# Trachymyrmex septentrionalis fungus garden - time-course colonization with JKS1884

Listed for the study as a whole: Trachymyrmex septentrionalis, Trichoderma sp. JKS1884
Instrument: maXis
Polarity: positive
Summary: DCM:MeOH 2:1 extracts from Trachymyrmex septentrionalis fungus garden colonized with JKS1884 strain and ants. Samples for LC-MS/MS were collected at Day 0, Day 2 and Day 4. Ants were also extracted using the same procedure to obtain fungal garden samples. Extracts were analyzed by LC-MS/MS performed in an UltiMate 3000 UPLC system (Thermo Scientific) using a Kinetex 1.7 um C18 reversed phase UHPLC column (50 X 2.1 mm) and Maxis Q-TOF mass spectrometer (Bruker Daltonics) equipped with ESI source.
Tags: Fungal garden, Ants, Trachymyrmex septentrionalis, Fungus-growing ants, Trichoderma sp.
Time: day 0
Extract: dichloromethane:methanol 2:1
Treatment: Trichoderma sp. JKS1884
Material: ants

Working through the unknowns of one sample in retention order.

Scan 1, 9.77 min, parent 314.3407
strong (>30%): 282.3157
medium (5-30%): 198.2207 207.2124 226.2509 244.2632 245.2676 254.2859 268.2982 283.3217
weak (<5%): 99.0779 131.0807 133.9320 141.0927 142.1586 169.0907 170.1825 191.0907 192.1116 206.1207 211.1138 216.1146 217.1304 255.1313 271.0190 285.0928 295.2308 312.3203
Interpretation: Tentative composition C20H44NO+. This scan alone may not settle the call. (p = 0.79).
Annotated peaks: 254.2859 C17H36N+ | 282.3157 C19H40N+

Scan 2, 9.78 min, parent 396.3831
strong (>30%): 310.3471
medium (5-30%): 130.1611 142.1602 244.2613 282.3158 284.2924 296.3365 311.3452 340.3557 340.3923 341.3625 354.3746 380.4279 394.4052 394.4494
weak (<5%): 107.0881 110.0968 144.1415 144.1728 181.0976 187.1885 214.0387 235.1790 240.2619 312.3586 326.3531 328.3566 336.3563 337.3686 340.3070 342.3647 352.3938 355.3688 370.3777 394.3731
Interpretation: Tentative composition C25H50NO2+. This scan alone may not settle the call. (p = 0.88).
Annotated peaks: 142.1602 C9H20N+ | 282.3158 C19H40N+ | 310.3471 C21H44N+ | 352.3938 C24H50N+ | 354.3746 C23H48NO+

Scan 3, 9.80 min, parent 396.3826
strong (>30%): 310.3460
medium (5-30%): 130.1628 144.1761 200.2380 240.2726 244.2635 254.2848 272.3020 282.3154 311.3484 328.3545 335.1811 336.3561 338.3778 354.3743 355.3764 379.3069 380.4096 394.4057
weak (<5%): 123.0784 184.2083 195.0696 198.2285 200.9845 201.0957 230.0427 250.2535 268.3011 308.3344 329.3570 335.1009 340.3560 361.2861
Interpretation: Tentative composition C25H50NO2+. This scan alone may not settle the call.

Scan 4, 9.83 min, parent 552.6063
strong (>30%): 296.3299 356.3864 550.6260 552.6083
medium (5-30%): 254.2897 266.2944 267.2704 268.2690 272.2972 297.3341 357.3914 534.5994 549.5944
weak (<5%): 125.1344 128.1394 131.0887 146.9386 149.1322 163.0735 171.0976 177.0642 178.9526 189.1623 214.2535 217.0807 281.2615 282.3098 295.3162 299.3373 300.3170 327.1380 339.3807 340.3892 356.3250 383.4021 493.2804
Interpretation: Tentative composition C37H78NO+.

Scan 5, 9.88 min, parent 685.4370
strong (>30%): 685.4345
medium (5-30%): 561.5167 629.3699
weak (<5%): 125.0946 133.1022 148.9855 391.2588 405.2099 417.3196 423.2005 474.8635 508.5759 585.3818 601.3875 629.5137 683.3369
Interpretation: Tentative composition C42H63NaO4P+. This ion alone may not settle the call.

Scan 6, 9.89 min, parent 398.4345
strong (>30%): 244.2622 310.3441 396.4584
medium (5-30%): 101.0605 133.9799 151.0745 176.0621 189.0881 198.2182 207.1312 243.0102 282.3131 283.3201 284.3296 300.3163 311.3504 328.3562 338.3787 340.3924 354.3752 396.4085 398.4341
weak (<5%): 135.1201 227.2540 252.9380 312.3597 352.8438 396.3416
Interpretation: Tentative composition C26H56NO+. This scan alone may not settle the call.

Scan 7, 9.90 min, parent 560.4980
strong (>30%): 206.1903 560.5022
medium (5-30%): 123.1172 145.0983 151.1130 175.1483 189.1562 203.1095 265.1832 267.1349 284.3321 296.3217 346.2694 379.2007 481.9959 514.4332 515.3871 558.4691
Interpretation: Tentative composition C34H67NNaO3+. This ion alone may not settle the call.

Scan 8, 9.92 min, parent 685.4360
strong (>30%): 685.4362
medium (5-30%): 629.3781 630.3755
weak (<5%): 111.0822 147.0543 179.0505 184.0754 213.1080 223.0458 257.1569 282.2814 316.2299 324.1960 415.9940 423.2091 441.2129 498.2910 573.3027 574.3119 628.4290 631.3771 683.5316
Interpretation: Tentative composition C42H63NaO4P+. This ion alone may not settle the call.
